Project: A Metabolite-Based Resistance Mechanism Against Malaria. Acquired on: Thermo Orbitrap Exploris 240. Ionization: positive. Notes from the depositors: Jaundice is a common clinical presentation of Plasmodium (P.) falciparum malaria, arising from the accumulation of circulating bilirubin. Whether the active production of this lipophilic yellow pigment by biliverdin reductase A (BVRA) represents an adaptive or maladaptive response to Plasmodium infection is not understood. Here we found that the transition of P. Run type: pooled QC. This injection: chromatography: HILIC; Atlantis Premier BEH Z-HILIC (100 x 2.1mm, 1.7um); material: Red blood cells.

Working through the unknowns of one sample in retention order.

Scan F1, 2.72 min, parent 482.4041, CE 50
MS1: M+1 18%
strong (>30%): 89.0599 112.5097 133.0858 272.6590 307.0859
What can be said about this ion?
Ion formula probably C25H56NO7+. This scan alone may not settle the call. Much of the strong signal is not assigned to this ion.

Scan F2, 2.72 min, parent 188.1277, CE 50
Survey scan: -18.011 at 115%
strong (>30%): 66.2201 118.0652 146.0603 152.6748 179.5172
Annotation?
Ion formula C9H18NO3+; adduct and structure open. This scan alone may not settle the call. Much of the strong signal is not assigned to this ion.

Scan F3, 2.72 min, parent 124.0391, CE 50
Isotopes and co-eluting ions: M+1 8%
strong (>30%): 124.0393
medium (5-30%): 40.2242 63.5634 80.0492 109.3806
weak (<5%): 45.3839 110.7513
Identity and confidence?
Ion formula C6H6NO2+; adduct and structure open. This scan alone may not settle the call.
